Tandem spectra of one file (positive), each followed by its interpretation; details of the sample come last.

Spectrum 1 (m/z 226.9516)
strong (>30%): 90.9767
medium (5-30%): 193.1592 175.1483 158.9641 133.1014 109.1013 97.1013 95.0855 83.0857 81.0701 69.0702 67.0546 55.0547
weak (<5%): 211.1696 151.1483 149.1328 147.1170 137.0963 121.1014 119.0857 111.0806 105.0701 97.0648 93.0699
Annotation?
Probably not a sample metabolite as such: salt cluster ion, C3HO4F3Na3+. tR 4.1 min.

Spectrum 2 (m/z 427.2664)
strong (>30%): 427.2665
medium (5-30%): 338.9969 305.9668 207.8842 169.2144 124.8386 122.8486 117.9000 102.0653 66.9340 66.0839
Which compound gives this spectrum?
Ion formula C21H40NaO7+; adduct and structure open. Another ion of the same compound would help confirm this. tR 4.1 min.

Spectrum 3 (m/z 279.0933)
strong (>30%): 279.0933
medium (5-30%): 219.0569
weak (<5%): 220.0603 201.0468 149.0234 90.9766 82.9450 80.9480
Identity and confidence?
Ion formula probably C18H16OP+. tR 4.2 min.

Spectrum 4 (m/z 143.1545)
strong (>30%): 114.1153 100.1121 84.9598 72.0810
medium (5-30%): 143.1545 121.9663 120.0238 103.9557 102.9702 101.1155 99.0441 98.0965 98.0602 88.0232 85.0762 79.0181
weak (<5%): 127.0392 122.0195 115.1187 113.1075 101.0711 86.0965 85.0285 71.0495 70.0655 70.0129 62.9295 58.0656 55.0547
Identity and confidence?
Likely formula C8H18N2 ([M+H]+, ion C8H19N2+). tR 4.2 min.
Peak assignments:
  72.0810 C4H10N+
  85.0762 C4H9N2+
  86.0965 C5H12N+
  98.0965 C6H12N+
  100.1121 C6H14N+
  113.1075 C6H13N2+
  143.1545 C8H19N2+ precursor

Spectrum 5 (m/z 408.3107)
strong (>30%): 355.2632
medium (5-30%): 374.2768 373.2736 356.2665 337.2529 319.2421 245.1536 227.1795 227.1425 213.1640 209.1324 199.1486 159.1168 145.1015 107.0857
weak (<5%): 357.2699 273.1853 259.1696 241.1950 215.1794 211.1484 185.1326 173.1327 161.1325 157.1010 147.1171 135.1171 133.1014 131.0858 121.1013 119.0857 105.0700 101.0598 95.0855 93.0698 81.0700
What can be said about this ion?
Tentatively 7alpha-hydroxy-3-oxo-5beta-cholan-24-oate, CC(CCC(=O)O)C1CCC2C3C(O)CC4CC(=O)CCC4(C)C3CCC12C or a related isomer (C24H38O4, [M+NH4]+). Likely class: Steroids and steroid derivatives. tR 4.3 min.
Peak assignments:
  81.0700 C6H9+
  95.0855 C7H11+
  107.0857 C8H11+
  133.1014 C10H13+
  145.1015 C11H13+
  147.1171 C11H15+
  159.1168 C12H15+
  199.1486 C15H19+
  209.1324 C16H17+
  213.1640 C16H21+
  319.2421 C24H31+
  337.2529 C24H33O+
  355.2632 C24H35O2+
  373.2736 C24H37O3+
Candidates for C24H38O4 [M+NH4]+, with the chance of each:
  Apocholic acid, CC(CCC(=O)O)C1CCC2=C3CCC4CC(O)CCC4(C)C3CC(O)C21C: 0.30
  7alpha-hydroxy-3-oxo-5beta-cholan-24-oate, CC(CCC(=O)O)C1CCC2C3C(O)CC4CC(=O)CCC4(C)C3CCC12C: 0.12
  something else: 0.58

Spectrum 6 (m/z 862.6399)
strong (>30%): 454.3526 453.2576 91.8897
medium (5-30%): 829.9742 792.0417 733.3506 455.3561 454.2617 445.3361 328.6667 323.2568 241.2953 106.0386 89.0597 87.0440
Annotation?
By mass alone: 89.0597 C4H9O2+, 87.0440 C4H7O2+. No formula scored well. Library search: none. tR 4.3 min.

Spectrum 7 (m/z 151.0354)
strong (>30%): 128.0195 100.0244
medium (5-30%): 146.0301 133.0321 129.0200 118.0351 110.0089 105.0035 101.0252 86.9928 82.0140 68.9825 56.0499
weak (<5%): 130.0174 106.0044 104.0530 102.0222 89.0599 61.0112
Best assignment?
Probably not a sample metabolite as such: magnesium adduct ion, MgC5H7N2O2+. tR 4.3 min.

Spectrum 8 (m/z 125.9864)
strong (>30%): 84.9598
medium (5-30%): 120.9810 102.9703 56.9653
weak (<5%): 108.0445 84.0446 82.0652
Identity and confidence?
Probably not a sample metabolite as such: calcium adduct ion, CaC3H4NO2+. tR 4.4 min.

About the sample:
Species: Lactobacillus gasseri
Mass spectrometer: Q Exactive
Preparation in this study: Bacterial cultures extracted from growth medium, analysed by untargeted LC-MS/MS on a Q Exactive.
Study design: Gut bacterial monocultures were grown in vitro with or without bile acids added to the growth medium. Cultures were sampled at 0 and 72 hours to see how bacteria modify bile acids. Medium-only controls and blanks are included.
Strain: G000014425 | Lactobacillus gasseri MV-22
Data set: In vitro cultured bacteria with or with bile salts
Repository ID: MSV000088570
